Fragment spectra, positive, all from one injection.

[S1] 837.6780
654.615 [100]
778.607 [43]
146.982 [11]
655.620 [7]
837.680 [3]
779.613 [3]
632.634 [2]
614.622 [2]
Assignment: Probably SM 42:1;O2, C47H95N2O6P, as [M+Na]+. Eluted at 1456 s.
Peak assignments: 837.680: C47H95N2NaO6P+ precursor; 778.607: C44H86NNaO6P+ (loss of C3H9N); 146.982: C2H5NaO4P+

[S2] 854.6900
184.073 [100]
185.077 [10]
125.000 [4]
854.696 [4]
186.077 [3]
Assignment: Probably PC O-42:4, C50H94NO7P, as [M+H]+. The selected precursor is its M+2 isotope peak. Eluted at 1441 s.

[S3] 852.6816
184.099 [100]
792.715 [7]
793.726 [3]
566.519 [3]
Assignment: Tentative composition C50H95NO7P+. A better scan would help confirm this. Eluted at 1440 s.

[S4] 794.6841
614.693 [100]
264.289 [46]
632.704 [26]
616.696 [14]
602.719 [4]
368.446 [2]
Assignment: Tentative composition C48H92NO7+. A better scan would help confirm this. Eluted at 1468 s.

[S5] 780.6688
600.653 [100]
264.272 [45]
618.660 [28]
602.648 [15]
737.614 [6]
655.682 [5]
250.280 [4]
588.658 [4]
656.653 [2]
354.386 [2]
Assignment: C47H90NO7+; most likely C47H91NO8 as [M+H-H2O]+. No structure assigned. Likely class: Sphingolipids. A better scan would help confirm this. Eluted at 1443 s.

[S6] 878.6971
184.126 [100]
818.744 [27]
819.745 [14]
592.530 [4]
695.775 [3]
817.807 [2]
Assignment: Tentative composition C52H97NO7P+. Eluted at 1442 s.

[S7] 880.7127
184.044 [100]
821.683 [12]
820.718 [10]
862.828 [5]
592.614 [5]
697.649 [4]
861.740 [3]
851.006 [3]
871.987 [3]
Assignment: Tentative composition C52H99NO7P+. A better scan would help confirm this. Eluted at 1460 s.

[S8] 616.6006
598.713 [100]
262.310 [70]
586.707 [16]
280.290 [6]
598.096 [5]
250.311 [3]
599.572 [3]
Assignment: The ion is C41H78NO2+. A better scan would help confirm this. Much of the strong signal is not assigned to this ion. Eluted at 1454 s.

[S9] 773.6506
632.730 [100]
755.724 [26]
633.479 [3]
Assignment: Tentative composition C44H90N2O6P+. Much of the strong signal is not assigned to this ion. Eluted at 1467 s.

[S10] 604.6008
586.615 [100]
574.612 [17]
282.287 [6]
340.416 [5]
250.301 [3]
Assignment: Tentative composition C40H78NO2+. A better scan would help confirm this. Much of the strong signal is not assigned to this ion. Eluted at 1471 s.

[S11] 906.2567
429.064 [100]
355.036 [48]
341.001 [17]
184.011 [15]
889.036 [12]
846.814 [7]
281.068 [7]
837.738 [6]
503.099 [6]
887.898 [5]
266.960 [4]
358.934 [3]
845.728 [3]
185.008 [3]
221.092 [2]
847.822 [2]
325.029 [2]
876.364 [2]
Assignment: Reads as siloxane background ion. A better scan would help confirm this. Eluted at 1454 s.

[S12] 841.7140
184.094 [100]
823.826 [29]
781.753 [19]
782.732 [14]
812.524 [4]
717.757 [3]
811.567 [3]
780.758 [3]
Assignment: Tentative composition C49H98N2O6P+. A better scan would help confirm this. Eluted at 1451 s.

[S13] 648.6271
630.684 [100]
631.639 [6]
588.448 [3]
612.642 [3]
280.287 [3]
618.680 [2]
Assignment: The ion is C42H82NO3+. A better scan would help confirm this. Eluted at 1472 s.

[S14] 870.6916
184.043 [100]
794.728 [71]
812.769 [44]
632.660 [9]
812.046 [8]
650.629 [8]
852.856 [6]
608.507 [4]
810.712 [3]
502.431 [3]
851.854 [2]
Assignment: Tentative composition C50H97NO8P+. A better scan would help confirm this. Eluted at 1465 s.

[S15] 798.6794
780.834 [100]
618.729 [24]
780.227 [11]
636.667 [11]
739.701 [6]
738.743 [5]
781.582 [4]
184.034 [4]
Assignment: The ion is C47H92NO8+. A better scan would help confirm this. Much of the strong signal is not assigned to this ion. Eluted at 1444 s.

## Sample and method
Species: Homo sapiens
Acquired on: LTQ Velos ETD
Study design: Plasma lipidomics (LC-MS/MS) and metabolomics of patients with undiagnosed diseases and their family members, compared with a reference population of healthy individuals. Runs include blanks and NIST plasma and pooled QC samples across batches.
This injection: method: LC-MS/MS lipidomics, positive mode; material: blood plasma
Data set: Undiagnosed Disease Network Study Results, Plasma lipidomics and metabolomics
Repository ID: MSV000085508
